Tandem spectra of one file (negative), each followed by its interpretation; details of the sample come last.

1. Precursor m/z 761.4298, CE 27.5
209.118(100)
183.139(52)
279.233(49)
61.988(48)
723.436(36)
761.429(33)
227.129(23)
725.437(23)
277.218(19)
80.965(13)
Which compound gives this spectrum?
Unassigned.

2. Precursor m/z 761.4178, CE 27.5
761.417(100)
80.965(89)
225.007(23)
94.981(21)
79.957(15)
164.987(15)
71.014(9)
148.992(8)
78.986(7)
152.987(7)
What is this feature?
Tentatively the lipid SQDG 29:3;O (C38H66O13S, [M-H]-). (p = 0.56).

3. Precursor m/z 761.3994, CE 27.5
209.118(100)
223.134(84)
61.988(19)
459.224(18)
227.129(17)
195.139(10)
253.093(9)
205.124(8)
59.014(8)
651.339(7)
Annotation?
By mass alone: 59.014 C2H3O2-.

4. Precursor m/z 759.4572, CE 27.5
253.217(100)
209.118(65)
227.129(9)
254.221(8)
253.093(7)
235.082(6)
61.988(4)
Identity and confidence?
Formula candidates: C45H63N2O8- (88% of fragment height).

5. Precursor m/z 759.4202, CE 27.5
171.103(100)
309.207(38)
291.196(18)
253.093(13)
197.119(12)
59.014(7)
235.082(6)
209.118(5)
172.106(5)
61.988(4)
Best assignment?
Best ion formula, uncertain: C38H63O15-. (p = 0.51).

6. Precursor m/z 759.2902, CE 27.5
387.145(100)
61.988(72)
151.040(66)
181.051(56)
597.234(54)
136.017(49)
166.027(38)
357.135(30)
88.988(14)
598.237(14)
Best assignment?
Not annotated.

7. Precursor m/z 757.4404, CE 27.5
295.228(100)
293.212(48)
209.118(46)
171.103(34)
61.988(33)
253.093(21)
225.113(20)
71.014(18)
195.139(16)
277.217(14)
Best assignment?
By mass alone: 171.103 C9H15O3-, 71.014 C3H3O2-.

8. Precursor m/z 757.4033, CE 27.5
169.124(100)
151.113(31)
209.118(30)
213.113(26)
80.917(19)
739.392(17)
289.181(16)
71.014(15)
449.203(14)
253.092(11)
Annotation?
Ion C38H61O15-, likely [M-H]- of C38H62O15; structure open. (p = 0.86).

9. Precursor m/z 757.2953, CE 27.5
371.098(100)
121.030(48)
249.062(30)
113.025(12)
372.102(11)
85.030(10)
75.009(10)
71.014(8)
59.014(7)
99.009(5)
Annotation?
Best ion formula, uncertain: C35H49O18-. (p = 0.64).

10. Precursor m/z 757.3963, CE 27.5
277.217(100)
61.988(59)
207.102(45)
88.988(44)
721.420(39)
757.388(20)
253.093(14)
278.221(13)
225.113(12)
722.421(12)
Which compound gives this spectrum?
Precursor loses HCl to 721.420.

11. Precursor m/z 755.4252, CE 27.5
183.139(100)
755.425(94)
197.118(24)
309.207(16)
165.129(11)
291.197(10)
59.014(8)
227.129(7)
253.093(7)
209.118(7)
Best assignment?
Best ion formula, uncertain: C39H63O14-. (p = 0.66).

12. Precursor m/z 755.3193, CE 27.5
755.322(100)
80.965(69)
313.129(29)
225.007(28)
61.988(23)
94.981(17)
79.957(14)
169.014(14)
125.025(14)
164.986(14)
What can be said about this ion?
By mass alone: 125.025 C6H5O3-.

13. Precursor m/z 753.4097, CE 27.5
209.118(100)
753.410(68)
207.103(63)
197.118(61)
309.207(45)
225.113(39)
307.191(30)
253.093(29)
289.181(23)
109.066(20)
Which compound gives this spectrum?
Ion C39H61O14-, likely [M-H]- of C39H62O14; structure open. (p = 0.75).

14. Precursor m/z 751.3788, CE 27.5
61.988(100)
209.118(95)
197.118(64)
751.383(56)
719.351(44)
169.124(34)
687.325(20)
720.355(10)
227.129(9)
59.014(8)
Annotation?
By mass alone: 169.124 C10H17O2-, 59.014 C2H3O2-.

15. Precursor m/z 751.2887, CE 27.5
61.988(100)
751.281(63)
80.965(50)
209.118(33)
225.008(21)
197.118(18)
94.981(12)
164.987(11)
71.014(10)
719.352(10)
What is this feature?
By mass alone: 71.014 C3H3O2-.

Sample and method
Study organism: Quercus aliena var. acutiserrata
Acquired on: Q Exactive
Project: Reference metabolome of Quercus aliena var. acutiserrata, several tissues, redundant spectra removed
